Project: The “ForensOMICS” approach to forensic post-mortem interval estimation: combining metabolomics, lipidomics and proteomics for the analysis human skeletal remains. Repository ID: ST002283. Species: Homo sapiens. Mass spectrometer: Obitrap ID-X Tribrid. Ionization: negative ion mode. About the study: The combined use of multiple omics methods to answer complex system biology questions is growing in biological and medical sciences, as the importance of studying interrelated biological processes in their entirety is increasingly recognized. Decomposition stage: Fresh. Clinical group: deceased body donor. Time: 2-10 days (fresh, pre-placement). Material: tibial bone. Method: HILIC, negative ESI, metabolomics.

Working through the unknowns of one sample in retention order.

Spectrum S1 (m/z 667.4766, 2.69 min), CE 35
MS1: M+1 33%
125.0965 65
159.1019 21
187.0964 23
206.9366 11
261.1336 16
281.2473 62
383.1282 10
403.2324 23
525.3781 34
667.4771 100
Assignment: Best ion formula, uncertain: C38H67O9-.

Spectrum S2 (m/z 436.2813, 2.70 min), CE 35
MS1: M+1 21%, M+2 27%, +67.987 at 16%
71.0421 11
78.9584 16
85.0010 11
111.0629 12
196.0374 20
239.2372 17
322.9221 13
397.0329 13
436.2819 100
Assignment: Best ion formula, uncertain: C21H43NO6P-. A better scan would help confirm this.

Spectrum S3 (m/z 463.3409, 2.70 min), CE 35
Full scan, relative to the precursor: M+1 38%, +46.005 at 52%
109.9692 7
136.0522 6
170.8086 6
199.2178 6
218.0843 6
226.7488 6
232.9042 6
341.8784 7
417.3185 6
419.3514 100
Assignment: Mass differences fit CO2 to 419.3514. Best ion formula, uncertain: C28H47O5-.
Possible structures for C28H48O5 [M-H]- (probability): 0.10 5-Thca, CC(C)CCCC(C)C1CCC2C3C(O)CC4(C(=O)O)CC(O)CCC4(C)C3CC(O)C12C; 0.03 CC(CCC(C)C1CCC2C3C(O)CC4CC(O)CCC4(C)C3CC(O)C12C)C(C)C(=O)O; 0.87 other

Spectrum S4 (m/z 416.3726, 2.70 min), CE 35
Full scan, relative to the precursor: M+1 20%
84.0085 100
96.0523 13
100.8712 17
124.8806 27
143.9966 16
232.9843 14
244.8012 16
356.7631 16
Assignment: Formula candidates: C24H50NO4- (score 0.11, explains 26%).

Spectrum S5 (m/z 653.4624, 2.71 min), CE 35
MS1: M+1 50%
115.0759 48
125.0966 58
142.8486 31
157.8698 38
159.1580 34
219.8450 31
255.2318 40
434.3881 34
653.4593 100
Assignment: Composition C37H65O9-; not identified further. A better scan would help confirm this.

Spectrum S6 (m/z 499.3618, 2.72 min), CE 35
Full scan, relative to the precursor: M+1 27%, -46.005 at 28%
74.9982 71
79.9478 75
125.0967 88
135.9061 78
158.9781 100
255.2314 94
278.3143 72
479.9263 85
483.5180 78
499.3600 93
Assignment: Composition C28H51O7-; not identified further. A better scan would help confirm this. Much of the strong signal is not assigned to this ion.

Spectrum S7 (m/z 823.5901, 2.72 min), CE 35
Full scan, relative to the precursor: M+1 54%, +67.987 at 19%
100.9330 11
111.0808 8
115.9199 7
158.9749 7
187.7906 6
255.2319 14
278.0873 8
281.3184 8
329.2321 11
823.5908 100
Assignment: Ion C47H83O11-, likely [M-H]- of C47H84O11; structure open. A better scan would help confirm this.

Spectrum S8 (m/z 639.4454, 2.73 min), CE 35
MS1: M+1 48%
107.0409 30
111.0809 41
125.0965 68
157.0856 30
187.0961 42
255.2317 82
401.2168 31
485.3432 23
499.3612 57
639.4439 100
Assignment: Main product ions: 499.3612 C28H51O7-, 255.2317 C16H31O2-, 125.0965 C8H13O-. Best ion formula, uncertain: C36H63O9-.

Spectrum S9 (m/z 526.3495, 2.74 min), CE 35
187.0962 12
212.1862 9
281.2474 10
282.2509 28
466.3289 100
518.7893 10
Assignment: Mass differences fit C2H4O2 to 466.3289. Assigned ions: 466.3289 C23H49NO6P-, 187.0962 C9H15O4-. Ion C25H53NO8P-, likely [M+HCOO]- of C24H52NO6P; structure open. The spectrum may be mixed.

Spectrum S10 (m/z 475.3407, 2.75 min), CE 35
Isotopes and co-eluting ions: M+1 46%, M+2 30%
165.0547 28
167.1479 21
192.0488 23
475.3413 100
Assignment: Best ion formula, uncertain: C29H47O5-.

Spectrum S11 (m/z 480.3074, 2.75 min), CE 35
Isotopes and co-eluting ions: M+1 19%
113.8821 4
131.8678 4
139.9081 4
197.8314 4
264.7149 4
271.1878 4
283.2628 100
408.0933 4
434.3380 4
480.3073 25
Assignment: A weak lead: LPE 18:0, C23H48NO7P, [M-H]-.

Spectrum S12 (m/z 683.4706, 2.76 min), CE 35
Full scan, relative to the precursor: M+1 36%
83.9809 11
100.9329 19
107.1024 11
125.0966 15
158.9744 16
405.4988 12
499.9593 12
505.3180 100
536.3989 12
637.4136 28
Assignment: Best ion formula, uncertain: C38H67O10-. Another ion of the same compound would help confirm this. Much of the strong signal is not assigned to this ion.

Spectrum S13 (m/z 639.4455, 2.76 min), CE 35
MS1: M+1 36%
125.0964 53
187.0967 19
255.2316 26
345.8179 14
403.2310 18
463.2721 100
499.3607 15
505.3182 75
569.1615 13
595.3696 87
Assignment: Composition C36H63O9-; not identified further. A better scan would help confirm this. Much of the strong signal is not assigned to this ion.

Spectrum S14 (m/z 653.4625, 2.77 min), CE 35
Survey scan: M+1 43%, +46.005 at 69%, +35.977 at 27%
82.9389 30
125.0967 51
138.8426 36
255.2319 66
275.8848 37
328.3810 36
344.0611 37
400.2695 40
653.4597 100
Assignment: Composition C37H65O9-; not identified further. A better scan would help confirm this.

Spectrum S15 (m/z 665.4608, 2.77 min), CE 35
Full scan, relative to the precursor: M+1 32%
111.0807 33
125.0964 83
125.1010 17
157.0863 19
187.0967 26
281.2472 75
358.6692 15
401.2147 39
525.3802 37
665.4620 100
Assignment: Best ion formula, uncertain: C38H65O9-.

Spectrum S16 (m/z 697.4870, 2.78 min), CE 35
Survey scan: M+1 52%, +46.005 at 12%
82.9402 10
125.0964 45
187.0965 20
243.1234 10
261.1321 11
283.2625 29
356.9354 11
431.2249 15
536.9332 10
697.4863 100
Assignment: Peaks explained: 431.2249 C21H35O9-, 283.2625 C18H35O2-, 187.0965 C9H15O4-, 125.0964 C8H13O-. Best ion formula, uncertain: C39H69O10-.

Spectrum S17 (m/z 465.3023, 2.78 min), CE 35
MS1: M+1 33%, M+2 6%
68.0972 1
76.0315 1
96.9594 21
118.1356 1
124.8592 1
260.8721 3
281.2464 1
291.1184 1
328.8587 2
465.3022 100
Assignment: Fragments: 281.2464 C18H33O2-, 96.9594 HO4S-. Best ion formula, uncertain: C27H45O4S-.
Possible structures for C27H46O4S [M-H]- (probability): 0.47 cholesterol sulfate, CC(C)CCCC(C)C1CCC2C3CC=C4CC(OS(=O)(=O)O)CCC4(C)C3CCC12C; 0.53 other

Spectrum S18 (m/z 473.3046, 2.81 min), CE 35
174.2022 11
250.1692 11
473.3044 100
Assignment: Composition C32H41O3-; not identified further. A better scan would help confirm this.

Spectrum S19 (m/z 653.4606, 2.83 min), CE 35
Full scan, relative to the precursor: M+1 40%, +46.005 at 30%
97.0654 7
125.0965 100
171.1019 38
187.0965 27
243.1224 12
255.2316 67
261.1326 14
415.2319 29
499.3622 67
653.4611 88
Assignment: Fragments: 499.3622 C28H51O7-, 255.2316 C16H31O2-, 125.0965 C8H13O-. Best ion formula, uncertain: C37H65O9-.

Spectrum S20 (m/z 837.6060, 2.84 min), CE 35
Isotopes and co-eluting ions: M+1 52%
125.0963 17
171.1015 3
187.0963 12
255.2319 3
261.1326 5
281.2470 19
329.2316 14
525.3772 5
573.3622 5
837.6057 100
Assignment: Assigned ions: 281.2470 C18H33O2-, 125.0963 C8H13O-. Ion C48H85O11-, likely [M-H]- of C48H86O11; structure open.

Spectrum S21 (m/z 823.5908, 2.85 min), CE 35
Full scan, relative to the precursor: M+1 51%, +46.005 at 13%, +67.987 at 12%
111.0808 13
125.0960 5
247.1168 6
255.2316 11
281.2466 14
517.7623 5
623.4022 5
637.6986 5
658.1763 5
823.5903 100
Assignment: Ion C47H83O11-, likely [M-H]- of C47H84O11; structure open. A better scan would help confirm this.

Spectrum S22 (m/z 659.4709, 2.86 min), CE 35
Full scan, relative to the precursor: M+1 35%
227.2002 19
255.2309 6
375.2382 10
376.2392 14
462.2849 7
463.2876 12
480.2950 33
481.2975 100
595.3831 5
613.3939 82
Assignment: Best ion formula, uncertain: C36H67O10-.

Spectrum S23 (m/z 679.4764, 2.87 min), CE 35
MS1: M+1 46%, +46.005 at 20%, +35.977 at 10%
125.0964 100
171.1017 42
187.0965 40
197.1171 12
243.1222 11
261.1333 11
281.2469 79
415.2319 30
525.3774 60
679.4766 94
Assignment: Best ion formula, uncertain: C39H67O9-.

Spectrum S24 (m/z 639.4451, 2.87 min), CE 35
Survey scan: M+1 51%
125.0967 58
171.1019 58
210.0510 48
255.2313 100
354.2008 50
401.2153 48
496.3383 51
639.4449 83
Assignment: Best ion formula, uncertain: C36H63O9-.

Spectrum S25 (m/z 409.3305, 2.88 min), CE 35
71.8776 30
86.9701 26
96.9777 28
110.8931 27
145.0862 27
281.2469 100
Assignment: Best ion formula, uncertain: C25H45O4-. The spectrum may be mixed.

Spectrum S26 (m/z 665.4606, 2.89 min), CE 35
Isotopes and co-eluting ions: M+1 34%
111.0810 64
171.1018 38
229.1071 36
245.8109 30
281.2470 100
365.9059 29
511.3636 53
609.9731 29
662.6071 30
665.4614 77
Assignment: Best ion formula, uncertain: C38H65O9-.

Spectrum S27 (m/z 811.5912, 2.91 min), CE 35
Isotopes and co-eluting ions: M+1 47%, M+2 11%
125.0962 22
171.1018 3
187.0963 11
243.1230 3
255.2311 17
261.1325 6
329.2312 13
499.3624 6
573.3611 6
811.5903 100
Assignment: Ion C46H83O11-, likely [M-H]- of C46H84O11; structure open.

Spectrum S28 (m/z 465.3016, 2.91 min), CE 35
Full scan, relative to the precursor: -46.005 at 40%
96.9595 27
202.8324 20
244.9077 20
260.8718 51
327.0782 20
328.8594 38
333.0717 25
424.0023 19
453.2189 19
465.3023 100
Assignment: Best ion formula, uncertain: C27H45O4S-. A better scan would help confirm this. Much of the strong signal is not assigned to this ion.

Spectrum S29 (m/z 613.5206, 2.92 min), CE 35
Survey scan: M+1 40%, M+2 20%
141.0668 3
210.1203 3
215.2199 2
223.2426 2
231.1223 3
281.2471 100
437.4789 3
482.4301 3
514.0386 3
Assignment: Best ion formula, uncertain: C40H69O4-.

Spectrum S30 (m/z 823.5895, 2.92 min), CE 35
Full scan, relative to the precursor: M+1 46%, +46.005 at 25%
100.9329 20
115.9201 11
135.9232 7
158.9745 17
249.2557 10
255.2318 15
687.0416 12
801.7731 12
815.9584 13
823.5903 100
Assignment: Best ion formula, uncertain: C47H83O11-. A better scan would help confirm this.

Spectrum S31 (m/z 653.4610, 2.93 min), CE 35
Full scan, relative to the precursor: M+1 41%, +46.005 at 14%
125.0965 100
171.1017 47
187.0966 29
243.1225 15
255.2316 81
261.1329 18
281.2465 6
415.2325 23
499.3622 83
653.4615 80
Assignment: Best ion formula, uncertain: C37H65O9-.

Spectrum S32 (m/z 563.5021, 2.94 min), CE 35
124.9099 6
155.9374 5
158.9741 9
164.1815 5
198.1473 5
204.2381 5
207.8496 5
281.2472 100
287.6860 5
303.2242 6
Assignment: Best ion formula, uncertain: C36H67O4-.

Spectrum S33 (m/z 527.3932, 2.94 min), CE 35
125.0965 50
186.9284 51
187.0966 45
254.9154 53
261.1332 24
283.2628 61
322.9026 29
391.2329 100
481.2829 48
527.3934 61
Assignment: Composition C30H55O7-; not identified further. A better scan would help confirm this. Much of the strong signal is not assigned to this ion. The spectrum may be mixed.

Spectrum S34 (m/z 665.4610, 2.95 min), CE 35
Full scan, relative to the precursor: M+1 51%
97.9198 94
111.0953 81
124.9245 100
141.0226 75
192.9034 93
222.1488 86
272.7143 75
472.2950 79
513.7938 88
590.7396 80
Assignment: Best ion formula, uncertain: C38H65O9-. A better scan would help confirm this. Much of the strong signal is not assigned to this ion.
